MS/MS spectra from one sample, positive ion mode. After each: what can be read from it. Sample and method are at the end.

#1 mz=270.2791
Weak, up to 5%: m/z 238.901,211.834,116.107 [C6H14NO+ (C11H22 lost)],88.963,74.061 [C3H8NO+ (C14H28 lost)],71.086 [C5H11+ (C12H25NO lost)]
Medium, 5 to 25%: m/z 102.092 [C5H12NO+ (C12H24 lost)],88.076 [C4H10NO+ (C13H26 lost)],57.071 [C4H9+]
Strong, over 25%: m/z 270.279 [precursor]
Result: Tentatively Heptadecanamide, CCCCCCCCCCCCCCCCC(N)=O or a related isomer (C17H35NO, [M+H]+). Class: Fatty Acyls. Estimated probability 0.58.
Structure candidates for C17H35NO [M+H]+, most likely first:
  Heptadecanamide, CCCCCCCCCCCCCCCCC(N)=O, p=58%
  none of these, p=42%

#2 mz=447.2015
Medium, 5 to 25%: m/z 225.112 [C12H17O4+],204.078
Strong, over 25%: m/z 237.112 [C13H17O4+],223.096 [C12H15O4+],219.101 [C13H15O3+],205.086 [C12H13O3+]
Result: Likely formula C24H30O8 ([M+H]+, ion C24H31O8+). Estimated probability 0.87.

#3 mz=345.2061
Medium, 5 to 25%: m/z 191.070 [C11H11O3+ (C10H18O lost)]
Strong, over 25%: m/z 345.206 [precursor],209.081 [C11H13O4+ (C10H16 lost)]
Result: Likely formula C21H28O4 ([M+H]+, ion C21H29O4+). Estimated probability 0.89.
Structure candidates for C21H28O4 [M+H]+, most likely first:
  Marilone A, COc1c(C)c(OCC=C(C)CCC=C(C)C)cc2c1C(=O)OC2C, p=35%
  COc1cc(C=CC=O)cc(OC)c1OCC=C(C)CCC=C(C)C, p=4%
  Boviquinone 3, CC(C)=CCCC(C)=CCCC(C)=CCC1=C(O)C(=O)C=C(O)C1=O, p=3%
  none of these, p=58%

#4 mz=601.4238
Medium, 5 to 25%: m/z 459.456,311.028,235.149 [C18H19+],231.750,222.159,210.135,203.143 [C14H19O+],173.097 [C12H13O+],159.117 [C12H15+],157.101 [C12H13+],145.101 [C11H13+],135.118 [C10H15+],121.102 [C9H13+],119.086 [C9H11+],107.085 [C8H11+],105.070 [C8H9+],93.071 [C7H9+]
Strong, over 25%: m/z 601.425 [precursor],221.154 [C14H21O2+],165.091 [C10H13O2+],147.080 [C10H11O+],133.102 [C10H13+]
Result: Best ion formula, uncertain: C40H57O4+. This spectrum alone may not be enough to confirm it. Estimated probability 0.65.

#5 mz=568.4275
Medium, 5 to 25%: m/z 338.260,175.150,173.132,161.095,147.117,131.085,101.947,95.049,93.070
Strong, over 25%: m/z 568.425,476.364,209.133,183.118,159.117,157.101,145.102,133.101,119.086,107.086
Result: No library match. No formula scored well. By mass alone: 159.117 C12H15+, 147.117 C11H15+, 145.102 C11H13+, 133.101 C10H13+, 119.086 C9H11+, 107.086 C8H11+, 95.049 C6H7O+, 93.070 C7H9+.

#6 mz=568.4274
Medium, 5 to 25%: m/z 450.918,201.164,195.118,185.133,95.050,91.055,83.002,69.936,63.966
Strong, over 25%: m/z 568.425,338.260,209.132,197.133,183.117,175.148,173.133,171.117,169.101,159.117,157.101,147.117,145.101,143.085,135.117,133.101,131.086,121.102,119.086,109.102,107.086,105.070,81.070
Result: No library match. No formula scored well. By mass alone: 173.133 C13H17+, 171.117 C13H15+, 169.101 C13H13+, 159.117 C12H15+, 147.117 C11H15+, 145.101 C11H13+, 143.085 C11H11+, 135.117 C10H15+, 133.101 C10H13+, 131.086 C10H11+, 121.102 C9H13+, 119.086 C9H11+, 109.102 C8H13+, 107.086 C8H11+, 105.070 C8H9+, 95.050 C6H7O+, 91.055 C7H7+, 81.070 C6H9+.

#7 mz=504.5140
Weak, up to 5%: m/z 85.102 [C6H13+],56.057
Medium, 5 to 25%: m/z 256.263 [C16H34NO+],123.117 [C9H15+],109.101 [C8H13+],97.102 [C7H13+],95.086 [C7H11+],83.086 [C6H11+],81.071 [C6H9+],71.086 [C5H11+],69.071 [C5H9+],67.055 [C5H7+],57.071 [C4H9+],55.055 [C4H7+]
Strong, over 25%: m/z 504.514 [precursor],266.284 [C18H36N+]
Result: Tentatively N-[(9Z,12Z)-octadeca-9,12-dienyl]hexadecanamide, CCCCCC=CCC=CCCCCCCCCNC(=O)CCCCCCCCCCCCCCC or a related isomer (C34H65NO, [M+H]+). Estimated probability 0.54.
Structure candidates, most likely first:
  N-[(9Z,12Z)-octadeca-9,12-dienyl]hexadecanamide, CCCCCC=CCC=CCCCCCCCCNC(=O)CCCCCCCCCCCCCCC as [M+H]+, p=54%
  N-[(Z)-18-hydroxyoctadec-9-enyl]hexadecanamide, CCCCCCCCCCCCCCCC(=O)NCCCCCCCCC=CCCCCCCCCO as [M+H-H2O]+, p=5%
  N-[(E,2S,3R)-3-hydroxyoctadec-4-en-2-yl]hexadecanamide, CCCCCCCCCCCCCC=CC(O)C(C)NC(=O)CCCCCCCCCCCCCCC as [M+H-H2O]+, p=4%
  none of these, p=37%
